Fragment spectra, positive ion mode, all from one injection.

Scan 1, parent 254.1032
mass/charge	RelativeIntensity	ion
254.101	10000	C12H16NO5+ (precursor)
208.098	9243	C11H14NO3+ (CH2O2 lost)
136.076	7085	C8H10NO+
180.067	1989	C9H10NO3+ (C3H6O2 lost)
209.103	1895
165.056	1799
146.062	1686
218.083	1439
129.051	1250
137.083	1099
206.087	947
119.047	909
166.067	890
127.038	795
226.119	795
211.106	776
236.088	739
126.959	720
231.130	720
182.050	682
182.082	682	C9H12NO3+ (C3H4O2 lost)
134.060	663	C8H8NO+
147.068	663
223.107	663
174.098	644
160.084	625
131.059	606
244.116	587
154.097	568
188.071	568	C11H10NO2+ (CH6O3 lost)
145.048	549
182.940	549
183.145	549
108.044	530	C6H6NO+
177.068	530
110.057	511
Result: Tentatively N-Lactoyl-tyrosine (N-Lac-Tyr), CC(O)C(=O)NC(Cc1ccc(O)cc1)C(=O)O or a related isomer (C12H15NO5, [M+H]+). Class: Carboxylic acids and derivatives. Confidence 0.65. It comes off at 197 s.
Candidates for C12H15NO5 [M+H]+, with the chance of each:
  N-Lactoyl-tyrosine (N-Lac-Tyr), CC(O)C(=O)NC(Cc1ccc(O)cc1)C(=O)O: 0.43
  COCC(=O)NC(Cc1ccc(O)cc1)C(=O)O: 0.16
  something else: 0.41

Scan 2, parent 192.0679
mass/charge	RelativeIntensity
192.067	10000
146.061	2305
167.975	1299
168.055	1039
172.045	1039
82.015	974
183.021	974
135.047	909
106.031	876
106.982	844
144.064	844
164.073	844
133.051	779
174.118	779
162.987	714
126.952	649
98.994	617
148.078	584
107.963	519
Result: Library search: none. No confident formula. Losses from the precursor: CO to 164.073, CO2 to 148.078, CH2O2 to 146.061, CH4S to 144.064. It comes off at 127 s.

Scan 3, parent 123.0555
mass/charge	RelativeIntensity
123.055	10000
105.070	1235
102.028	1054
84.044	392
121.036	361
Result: Best ion formula, uncertain: C6H7N2O+. It comes off at 163 s.

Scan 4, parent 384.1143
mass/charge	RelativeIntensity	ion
252.074	10000
384.116	7241	C14H18N5O8+ (precursor)
253.071	1555
234.066	1371
162.080	1333	C9H10N2O+•
192.051	1333
188.058	1241	C10H8N2O2+•
216.056	1019
223.060	963	C11H11O5+
136.066	926
201.006	926
163.077	870
206.077	833	C6H12N3O5+
127.039	797	C6H7O3+
382.151	722
340.077	648	C13H14N3O8+ (CH4N2 lost)
266.038	630	C5H8N5O8+
189.068	611
337.072	555
180.103	537
255.074	537	C9H11N4O5+
99.047	518
134.054	518
256.056	518	C9H10N3O6+
349.144	518
166.008	500
116.054	482
293.073	482	C8H13N4O8+ (C6H5N lost)
252.026	463	C9H6N3O6+
316.104	463
365.141	463
167.022	444
235.053	444
333.149	444
85.026	426
249.784	426
Result: Tentatively S-N6-succinyladenosine, O=C(O)CC(Nc1ncnc2c1ncn2C1OC(CO)C(O)C1O)C(=O)O or a related isomer (C14H17N5O8, [M+H]+). This scan alone may not settle the call. Confidence 0.69. It comes off at 100 s.
Candidates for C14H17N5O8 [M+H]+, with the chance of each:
  S-N6-succinyladenosine, O=C(O)CC(Nc1ncnc2c1ncn2C1OC(CO)C(O)C1O)C(=O)O: 0.46
  something else: 0.54

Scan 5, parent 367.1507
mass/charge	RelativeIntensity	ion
349.141	10000	C17H21N2O6+ (H2O lost)
367.150	8623	C17H23N2O7+ (precursor)
188.071	7285	C11H10NO2+
146.059	4460
229.101	3848
144.080	2295	C10H10N+
350.143	2198
332.115	2091	C17H18NO6+ (H2O + NH3 lost)
130.067	1692
218.065	1411	C8H12NO6+
230.103	1411
276.121	1272
240.098	1121
217.096	1088	C12H13N2O2+
258.112	1056	C15H16NO3+
189.075	959
156.085	948
331.132	808
183.095	787
143.072	743
170.061	646	C11H8NO+
145.084	636
162.079	614
170.097	571	C12H12N+
201.042	560
182.062	550
180.083	539
304.147	517
133.082	507
228.128	507
259.106	485
219.072	453
303.133	453
257.124	431
271.092	431	C11H15N2O6+ (C6H8O lost)
142.047	410
Result: [M+H]+ of C17H22N2O7; probably 1-beta-D-Glucopyranosyl-L-tryptophan, NC(Cc1cn(C2OC(CO)C(O)C(O)C2O)c2ccccc12)C(=O)O or a near isomer. Confidence 0.72. It comes off at 121 s.
Candidates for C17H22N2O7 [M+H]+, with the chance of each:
  1-beta-D-Glucopyranosyl-L-tryptophan, NC(Cc1cn(C2OC(CO)C(O)C(O)C2O)c2ccccc12)C(=O)O: 0.10
  Tryptophan 2-C-mannoside, NC(Cc1c(C2OC(CO)C(O)C(O)C2O)[nH]c2ccccc12)C(=O)O: 0.10
  something else: 0.80

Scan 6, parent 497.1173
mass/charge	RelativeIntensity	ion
136.062	10000	C5H6N5+
497.117	6660	C18H22N6O9P+ (precursor)
428.038	4387
348.068	3950
130.050	1963	C5H8NO3+
437.151	1438
284.111	1200
429.051	1113
145.049	1075
261.129	900
464.132	900
212.129	800	C11H18NO3+
494.246	762
495.245	750
349.078	737
334.125	725
495.209	700
460.103	687
438.157	675
475.290	662
137.063	650
494.209	637
495.148	637
288.067	600
320.112	600
495.605	575
196.079	550
257.080	550
352.093	537
481.217	512
112.078	500
204.020	500
448.236	500
315.135	487
423.125	487
450.103	487
Result: Best ion formula, uncertain: C18H22N6O9P+. This scan alone may not settle the call. Confidence 0.67. It comes off at 191 s.
Candidates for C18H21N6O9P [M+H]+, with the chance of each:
  2-Amino-3-hydroxy-4-methylbenzoyl-AMP, Cc1ccc(C(=O)OP(=O)(O)OCC2OC(n3cnc4c(N)ncnc43)C(O)C2O)c(N)c1O: 0.25
  Cc1ncc(COP(=O)(O)OC2C(CO)OC(n3cnc4c(N)ncnc43)C2O)c(C=O)c1O: 0.04
  something else: 0.71

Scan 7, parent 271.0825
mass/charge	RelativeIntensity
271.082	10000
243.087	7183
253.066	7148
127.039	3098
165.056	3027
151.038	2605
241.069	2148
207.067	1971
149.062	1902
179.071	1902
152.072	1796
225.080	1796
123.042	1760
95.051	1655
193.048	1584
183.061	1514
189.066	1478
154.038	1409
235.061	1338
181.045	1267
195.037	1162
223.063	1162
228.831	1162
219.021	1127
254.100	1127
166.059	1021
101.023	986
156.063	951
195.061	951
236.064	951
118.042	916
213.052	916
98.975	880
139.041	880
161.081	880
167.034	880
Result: Best ion formula, uncertain: C12H15O7+. It comes off at 127 s.

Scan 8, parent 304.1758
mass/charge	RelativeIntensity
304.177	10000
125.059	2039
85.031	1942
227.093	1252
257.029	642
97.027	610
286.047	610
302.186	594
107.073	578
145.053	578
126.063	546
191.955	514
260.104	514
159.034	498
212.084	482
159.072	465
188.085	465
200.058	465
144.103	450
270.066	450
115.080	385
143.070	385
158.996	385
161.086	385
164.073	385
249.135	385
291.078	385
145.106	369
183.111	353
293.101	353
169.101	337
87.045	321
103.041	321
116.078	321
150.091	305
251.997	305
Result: Best ion formula, uncertain: C14H26NO6+. It comes off at 164 s.

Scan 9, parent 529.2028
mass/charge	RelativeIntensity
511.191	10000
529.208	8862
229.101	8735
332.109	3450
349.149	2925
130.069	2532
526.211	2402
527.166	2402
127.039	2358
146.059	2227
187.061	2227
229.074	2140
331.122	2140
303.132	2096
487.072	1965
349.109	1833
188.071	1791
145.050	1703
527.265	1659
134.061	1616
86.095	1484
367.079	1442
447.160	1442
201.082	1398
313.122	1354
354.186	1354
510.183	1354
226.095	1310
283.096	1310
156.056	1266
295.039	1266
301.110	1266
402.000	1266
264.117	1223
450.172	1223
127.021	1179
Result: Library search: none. Candidate ion formulas, none certain: C23H33N2O12+ (score 0.29, explains 69%). Losses from the precursor: H2O to 511.191. By mass alone: 156.056 C9H6N3+. It comes off at 138 s.

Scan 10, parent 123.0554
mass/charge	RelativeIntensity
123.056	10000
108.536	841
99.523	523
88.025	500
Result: Ion formula C6H7N2O+; adduct and structure open. This scan alone may not settle the call. It comes off at 166 s.

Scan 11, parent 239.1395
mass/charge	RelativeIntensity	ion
239.139	10000	C12H19N2O3+ (precursor)
221.129	6777	C12H17N2O2+ (H2O lost)
175.124	3223	C11H15N2+ (CH2O2 + H2O lost)
190.063	1193
222.131	685
148.116	387
107.057	363
232.074	346
147.059	331
221.086	331
165.078	274
Result: Best ion formula, uncertain: C12H19N2O3+. Confidence 0.83. It comes off at 209 s.

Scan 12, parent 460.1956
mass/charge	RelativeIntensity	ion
313.143	10000
460.189	2551	C20H26N7O6+ (precursor)
180.087	2028	C6H14NO5+
314.145	1970
194.102	1401	C7H16NO5+
327.136	820
136.066	569
153.058	569
359.077	535
458.179	535
153.039	524	C4H9O6+
182.023	456
301.146	444	C19H17N4+
298.111	421	C18H12N5+
444.156	421
97.030	410
152.058	410
Result: Tentatively 5-methyltetrahydrofolic acid, CN1c2c(nc(N)[nH]c2=O)NCC1CNc1ccc(C(=O)NC(CCC(=O)O)C(=O)O)cc1 (C20H25N7O6, [M+H]+). Class: Carboxylic acids and derivatives. Confidence 0.58. It comes off at 172 s.
Candidates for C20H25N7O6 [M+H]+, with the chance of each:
  5-methyltetrahydrofolic acid, CN1c2c(nc(N)[nH]c2=O)NCC1CNc1ccc(C(=O)NC(CCC(=O)O)C(=O)O)cc1: 0.58
  Nc1nc2c(c(=O)[nH]1)NC(CCNc1ccc(C(=O)NC(CCC(=O)O)C(=O)O)cc1)CN2: 0.17
  something else: 0.25

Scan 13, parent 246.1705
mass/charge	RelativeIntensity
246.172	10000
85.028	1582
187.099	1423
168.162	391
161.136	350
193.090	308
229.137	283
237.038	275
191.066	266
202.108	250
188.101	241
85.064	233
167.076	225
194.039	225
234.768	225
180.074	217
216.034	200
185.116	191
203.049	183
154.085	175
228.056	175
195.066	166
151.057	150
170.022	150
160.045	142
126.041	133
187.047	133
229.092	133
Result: Ion formula C12H24NO4+; adduct and structure open. It comes off at 191 s.

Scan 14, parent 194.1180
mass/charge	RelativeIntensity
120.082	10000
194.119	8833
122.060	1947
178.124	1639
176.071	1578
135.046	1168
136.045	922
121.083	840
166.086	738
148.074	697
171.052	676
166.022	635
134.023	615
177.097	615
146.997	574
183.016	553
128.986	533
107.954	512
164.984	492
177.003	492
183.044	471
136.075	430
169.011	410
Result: Ion C11H16NO2+, likely [M+H]+ of C11H15NO2; structure open. It comes off at 220 s.

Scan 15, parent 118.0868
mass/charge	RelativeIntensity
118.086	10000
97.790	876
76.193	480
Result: Best ion formula, uncertain: C5H12NO2+. This scan alone may not settle the call. It comes off at 180 s.

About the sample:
Species: Mus musculus
Mass spectrometer: Bruker impact HD (Q-TOF)
Preparation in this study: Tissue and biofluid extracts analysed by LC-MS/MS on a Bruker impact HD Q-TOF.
Treatment: saline (vehicle control)
Material: maternal liver
Time: embryonic day 17.5
Dataset: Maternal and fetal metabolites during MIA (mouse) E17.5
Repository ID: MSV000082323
